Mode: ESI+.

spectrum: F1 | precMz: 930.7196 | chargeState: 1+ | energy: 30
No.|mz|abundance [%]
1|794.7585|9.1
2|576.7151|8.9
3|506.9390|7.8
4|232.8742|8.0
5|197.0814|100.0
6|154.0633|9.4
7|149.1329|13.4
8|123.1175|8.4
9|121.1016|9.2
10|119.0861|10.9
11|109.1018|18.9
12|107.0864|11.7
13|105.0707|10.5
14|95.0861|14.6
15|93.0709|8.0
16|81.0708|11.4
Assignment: Unassigned. Retention 2172 s.

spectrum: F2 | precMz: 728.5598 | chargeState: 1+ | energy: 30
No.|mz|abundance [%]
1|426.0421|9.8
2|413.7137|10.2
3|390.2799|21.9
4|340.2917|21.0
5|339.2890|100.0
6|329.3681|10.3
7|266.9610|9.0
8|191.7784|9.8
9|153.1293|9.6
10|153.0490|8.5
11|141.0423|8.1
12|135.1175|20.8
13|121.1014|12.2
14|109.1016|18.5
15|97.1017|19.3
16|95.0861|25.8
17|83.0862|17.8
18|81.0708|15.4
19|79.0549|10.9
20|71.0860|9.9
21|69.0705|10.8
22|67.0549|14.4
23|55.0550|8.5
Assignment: Main product ions: 390.2799 C27H36NO+, 95.0861 C7H11+. The ion is C41H79NO7P+. Retention 2191 s.

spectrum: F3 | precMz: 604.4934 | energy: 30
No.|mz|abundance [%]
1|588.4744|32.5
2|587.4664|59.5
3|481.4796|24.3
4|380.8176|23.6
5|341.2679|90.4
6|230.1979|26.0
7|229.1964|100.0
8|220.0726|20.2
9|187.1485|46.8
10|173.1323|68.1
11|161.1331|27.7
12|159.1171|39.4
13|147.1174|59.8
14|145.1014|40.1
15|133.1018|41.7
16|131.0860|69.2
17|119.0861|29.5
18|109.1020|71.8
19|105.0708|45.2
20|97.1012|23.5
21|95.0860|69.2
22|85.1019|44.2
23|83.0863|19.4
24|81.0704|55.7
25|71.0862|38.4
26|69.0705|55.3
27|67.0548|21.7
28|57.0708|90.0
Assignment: Assigned ions: 229.1964 C17H25+, 173.1323 C13H17+, 131.0860 C10H11+, 109.1020 C8H13+, 95.0860 C7H11+, 57.0708 C4H9+. Tentative composition C37H66NO5+. Retention 2193 s.

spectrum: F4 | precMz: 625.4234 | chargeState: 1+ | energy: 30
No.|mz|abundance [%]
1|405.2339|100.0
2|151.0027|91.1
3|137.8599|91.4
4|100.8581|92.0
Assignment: Tentative composition C37H62KO5+. Another ion of the same compound would help confirm this. Much of the strong signal is not assigned to this ion. Retention 2193 s.

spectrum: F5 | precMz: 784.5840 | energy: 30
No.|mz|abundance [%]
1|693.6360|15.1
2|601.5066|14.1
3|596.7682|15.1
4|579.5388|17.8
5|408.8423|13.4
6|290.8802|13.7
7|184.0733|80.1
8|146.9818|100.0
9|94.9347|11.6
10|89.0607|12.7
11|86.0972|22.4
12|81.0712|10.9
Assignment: Probably PC 34:0, C42H84NO8P, as [M+Na]+. Another ion of the same compound would help confirm this. Retention 2198 s.

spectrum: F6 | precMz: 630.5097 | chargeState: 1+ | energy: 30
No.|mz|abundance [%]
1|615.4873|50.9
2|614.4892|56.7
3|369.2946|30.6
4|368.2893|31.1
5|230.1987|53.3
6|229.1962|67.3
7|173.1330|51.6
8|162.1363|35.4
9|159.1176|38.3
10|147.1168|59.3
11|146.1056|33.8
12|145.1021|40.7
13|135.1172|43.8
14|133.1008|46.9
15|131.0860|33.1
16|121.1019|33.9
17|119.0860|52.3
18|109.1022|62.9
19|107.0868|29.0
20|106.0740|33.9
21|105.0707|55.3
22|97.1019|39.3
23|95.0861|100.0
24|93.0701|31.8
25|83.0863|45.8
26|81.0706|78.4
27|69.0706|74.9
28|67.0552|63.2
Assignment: Unassigned. Retention 2205 s.

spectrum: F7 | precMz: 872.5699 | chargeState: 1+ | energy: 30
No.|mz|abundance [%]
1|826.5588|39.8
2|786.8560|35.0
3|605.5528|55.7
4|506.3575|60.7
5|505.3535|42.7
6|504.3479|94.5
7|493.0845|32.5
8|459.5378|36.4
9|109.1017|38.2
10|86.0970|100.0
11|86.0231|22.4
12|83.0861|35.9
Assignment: No annotation. Retention 2211 s.

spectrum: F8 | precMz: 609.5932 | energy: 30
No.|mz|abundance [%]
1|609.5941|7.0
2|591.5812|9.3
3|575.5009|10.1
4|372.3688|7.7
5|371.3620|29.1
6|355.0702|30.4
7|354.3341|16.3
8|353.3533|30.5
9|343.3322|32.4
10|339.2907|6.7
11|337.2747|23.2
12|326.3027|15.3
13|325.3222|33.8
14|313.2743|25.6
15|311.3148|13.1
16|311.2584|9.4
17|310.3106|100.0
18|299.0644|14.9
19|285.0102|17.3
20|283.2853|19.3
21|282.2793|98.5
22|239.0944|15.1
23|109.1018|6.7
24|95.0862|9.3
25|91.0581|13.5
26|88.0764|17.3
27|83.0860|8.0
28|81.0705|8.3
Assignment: Tentative composition C38H77N2O3+. Retention 2218 s.
Candidates for C38H76N2O3 [M+H]+, with the chance of each: 12-hydroxy-N-[2-(octadecanoylamino)ethyl]octadecanamide, CCCCCCCCCCCCCCCCCC(=O)NCCNC(=O)CCCCCCCCCCC(O)CCCCCC: 15% | not listed: 85%

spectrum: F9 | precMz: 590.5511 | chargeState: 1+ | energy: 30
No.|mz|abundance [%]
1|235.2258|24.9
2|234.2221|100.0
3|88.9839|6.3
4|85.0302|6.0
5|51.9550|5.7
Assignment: A weak lead: Cer 38:3;O2, C38H71NO3, [M+H]+. Retention 2241 s.

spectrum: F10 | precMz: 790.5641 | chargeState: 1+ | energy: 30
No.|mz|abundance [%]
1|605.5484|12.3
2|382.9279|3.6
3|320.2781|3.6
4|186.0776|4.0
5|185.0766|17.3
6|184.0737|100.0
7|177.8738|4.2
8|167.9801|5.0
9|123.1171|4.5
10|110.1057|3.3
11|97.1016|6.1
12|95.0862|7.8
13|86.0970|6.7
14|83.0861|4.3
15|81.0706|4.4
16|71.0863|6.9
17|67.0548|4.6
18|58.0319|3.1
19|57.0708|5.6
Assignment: Unknown. Retention 2249 s.

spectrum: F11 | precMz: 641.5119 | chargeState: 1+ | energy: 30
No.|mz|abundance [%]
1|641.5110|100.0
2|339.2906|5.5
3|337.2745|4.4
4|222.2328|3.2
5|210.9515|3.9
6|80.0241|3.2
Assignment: Tentative composition C39H70NaO5+. Retention 2249 s.

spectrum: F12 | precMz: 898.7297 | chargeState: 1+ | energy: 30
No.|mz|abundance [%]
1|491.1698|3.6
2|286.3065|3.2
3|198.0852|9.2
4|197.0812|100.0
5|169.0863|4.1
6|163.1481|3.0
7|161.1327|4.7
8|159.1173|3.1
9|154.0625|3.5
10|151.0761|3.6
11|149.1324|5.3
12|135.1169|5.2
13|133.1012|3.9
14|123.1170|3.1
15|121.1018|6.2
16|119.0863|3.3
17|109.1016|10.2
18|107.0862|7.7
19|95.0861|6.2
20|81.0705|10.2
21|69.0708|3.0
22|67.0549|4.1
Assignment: Unassigned. Retention 2295 s.

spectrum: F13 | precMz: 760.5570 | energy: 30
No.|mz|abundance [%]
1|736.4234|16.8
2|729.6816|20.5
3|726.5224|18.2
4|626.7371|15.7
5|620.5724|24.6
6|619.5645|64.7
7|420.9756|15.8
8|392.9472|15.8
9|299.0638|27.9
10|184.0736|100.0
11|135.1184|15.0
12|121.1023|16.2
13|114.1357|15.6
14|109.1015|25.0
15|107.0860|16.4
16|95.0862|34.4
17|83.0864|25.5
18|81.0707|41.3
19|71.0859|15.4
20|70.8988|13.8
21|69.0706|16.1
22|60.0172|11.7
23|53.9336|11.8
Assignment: No confident match or formula. The spectrum may be mixed. Retention 2298 s.

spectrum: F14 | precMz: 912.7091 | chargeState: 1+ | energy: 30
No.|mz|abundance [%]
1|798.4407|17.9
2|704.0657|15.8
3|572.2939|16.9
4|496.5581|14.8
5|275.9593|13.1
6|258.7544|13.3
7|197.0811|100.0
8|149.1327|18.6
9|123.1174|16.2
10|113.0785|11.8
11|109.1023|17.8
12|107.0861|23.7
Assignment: Unknown. Retention 2303 s.

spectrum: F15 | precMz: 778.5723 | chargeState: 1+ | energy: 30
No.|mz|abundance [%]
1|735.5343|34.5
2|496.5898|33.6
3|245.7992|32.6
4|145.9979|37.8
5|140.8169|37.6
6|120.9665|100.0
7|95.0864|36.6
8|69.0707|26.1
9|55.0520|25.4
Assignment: The ion is C43H82NNaO7P+. Another ion of the same compound would help confirm this. Much of the strong signal is not assigned to this ion. Retention 2323 s.

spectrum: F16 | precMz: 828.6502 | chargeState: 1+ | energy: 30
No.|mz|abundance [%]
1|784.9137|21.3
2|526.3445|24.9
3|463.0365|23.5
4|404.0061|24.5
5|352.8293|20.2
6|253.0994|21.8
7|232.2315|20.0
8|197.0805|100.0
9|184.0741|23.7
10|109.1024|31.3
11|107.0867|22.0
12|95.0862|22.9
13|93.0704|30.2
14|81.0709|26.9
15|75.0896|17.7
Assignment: Unknown. Retention 2327 s.

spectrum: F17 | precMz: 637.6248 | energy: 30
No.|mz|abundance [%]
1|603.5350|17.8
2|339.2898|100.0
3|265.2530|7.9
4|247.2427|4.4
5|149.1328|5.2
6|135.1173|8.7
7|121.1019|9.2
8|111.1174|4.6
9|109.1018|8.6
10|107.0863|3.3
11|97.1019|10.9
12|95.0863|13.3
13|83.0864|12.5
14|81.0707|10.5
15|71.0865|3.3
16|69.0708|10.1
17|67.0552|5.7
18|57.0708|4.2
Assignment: Not annotated. Retention 2333 s.

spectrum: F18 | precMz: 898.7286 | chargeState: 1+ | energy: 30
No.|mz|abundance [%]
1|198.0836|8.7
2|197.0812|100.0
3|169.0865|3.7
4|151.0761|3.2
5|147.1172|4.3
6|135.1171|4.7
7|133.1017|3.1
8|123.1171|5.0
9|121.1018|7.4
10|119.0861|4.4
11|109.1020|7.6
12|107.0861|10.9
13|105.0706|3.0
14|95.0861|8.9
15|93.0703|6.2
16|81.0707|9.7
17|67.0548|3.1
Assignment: Unknown. Retention 2379 s.

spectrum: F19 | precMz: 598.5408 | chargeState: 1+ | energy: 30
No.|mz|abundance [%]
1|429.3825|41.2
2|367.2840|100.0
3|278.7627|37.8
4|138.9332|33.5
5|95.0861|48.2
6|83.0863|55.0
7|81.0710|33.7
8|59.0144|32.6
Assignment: Tentative composition C36H72NO5+. Much of the strong signal is not assigned to this ion. Retention 2379 s.

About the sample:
Species named by the depositors: Reticulitermes speratus
Acquired on: Q Exactive
This injection: isolate: WMC_MT548; tissue: Worker midgut content; organism: Reticulitermes speratus
